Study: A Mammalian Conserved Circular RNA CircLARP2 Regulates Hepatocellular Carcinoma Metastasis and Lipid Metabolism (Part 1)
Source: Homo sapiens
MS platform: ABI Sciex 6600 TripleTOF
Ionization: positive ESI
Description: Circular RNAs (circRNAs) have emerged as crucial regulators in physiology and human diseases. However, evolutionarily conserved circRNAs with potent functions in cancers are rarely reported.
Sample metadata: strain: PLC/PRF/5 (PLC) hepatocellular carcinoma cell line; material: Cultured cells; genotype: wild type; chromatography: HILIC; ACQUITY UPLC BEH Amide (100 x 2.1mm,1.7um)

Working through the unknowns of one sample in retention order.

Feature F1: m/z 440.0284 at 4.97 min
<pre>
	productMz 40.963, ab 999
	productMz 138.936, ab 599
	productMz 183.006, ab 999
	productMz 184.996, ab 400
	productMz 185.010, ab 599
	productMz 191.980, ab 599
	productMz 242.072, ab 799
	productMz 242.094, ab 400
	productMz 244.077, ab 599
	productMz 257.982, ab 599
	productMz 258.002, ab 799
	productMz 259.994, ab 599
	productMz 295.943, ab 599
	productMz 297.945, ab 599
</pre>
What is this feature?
Reads as inorganic or metal-containing ion.

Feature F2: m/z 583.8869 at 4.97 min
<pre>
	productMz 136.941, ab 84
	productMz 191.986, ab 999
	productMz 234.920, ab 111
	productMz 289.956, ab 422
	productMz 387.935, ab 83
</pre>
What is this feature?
Reads as inorganic or metal-containing ion.

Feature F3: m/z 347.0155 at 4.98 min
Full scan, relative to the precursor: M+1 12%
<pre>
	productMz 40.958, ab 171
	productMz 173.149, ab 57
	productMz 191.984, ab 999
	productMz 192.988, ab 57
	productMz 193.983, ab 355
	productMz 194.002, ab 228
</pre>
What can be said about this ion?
Reads as inorganic or metal-containing ion.

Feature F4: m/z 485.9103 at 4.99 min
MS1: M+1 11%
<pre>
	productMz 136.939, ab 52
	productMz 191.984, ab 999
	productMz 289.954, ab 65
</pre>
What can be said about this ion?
Reads as inorganic or metal-containing ion.

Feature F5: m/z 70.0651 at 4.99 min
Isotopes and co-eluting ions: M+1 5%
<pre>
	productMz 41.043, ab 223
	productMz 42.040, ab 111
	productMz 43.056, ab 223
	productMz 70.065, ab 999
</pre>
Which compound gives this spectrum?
The ion is C4H8N+. May be an in-source fragment.

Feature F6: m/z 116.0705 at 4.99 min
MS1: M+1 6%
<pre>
	productMz 70.065, ab 999, label C4H8N+
</pre>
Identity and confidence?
[M+H]+ of C5H9NO2; a weak lead is Proline, O=C(O)C1CCCN1 or something close to it.
Ranked candidates for C5H9NO2 [M+H]+: Proline, O=C(O)C1CCCN1, p=46% | something else, p=54%

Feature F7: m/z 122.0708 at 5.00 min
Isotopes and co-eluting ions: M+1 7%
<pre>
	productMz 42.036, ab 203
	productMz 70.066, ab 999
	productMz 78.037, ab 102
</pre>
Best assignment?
The ion is C6H8N3+. A better scan would help confirm this.

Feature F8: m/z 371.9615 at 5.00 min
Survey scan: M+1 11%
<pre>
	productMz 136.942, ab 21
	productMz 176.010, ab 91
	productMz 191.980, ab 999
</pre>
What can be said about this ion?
Reads as inorganic or metal-containing ion. A better scan would help confirm this.

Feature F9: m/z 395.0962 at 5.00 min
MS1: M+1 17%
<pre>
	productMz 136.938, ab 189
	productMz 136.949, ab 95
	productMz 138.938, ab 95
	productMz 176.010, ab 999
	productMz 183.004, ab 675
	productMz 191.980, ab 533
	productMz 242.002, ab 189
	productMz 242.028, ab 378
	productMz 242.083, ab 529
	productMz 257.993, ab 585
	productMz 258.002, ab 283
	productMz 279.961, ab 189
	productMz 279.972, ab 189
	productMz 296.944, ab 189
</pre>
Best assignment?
Candidate ion formulas, none certain: C12H20N4O9P+ (82% of fragment height).

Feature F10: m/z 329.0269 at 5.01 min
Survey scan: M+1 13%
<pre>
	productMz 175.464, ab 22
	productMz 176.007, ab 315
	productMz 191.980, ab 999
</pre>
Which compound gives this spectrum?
Reads as inorganic or metal-containing ion.

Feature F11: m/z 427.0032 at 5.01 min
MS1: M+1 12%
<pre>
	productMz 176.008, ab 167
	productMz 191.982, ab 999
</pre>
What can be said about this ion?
Reads as inorganic or metal-containing ion.

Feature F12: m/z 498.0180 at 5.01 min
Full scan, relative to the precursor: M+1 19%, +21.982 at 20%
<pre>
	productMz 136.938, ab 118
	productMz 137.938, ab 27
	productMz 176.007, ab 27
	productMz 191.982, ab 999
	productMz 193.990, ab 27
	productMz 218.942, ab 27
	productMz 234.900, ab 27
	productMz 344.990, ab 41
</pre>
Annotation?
Reads as inorganic or metal-containing ion.

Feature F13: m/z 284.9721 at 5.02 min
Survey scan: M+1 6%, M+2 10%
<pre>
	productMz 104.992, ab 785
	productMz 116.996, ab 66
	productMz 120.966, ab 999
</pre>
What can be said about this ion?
Reads as salt cluster ion (C4H9O8PNa3+). A better scan would help confirm this.

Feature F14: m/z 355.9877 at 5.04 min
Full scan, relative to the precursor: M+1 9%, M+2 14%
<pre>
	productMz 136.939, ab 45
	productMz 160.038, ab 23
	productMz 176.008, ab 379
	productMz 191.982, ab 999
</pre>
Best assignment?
Reads as inorganic or metal-containing ion.

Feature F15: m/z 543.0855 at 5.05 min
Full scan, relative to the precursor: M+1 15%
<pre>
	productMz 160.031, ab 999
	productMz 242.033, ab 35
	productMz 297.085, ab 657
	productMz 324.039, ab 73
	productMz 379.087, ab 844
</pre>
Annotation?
Candidate ion formulas, none certain: C17H24N2O16P+ (100% of fragment height).
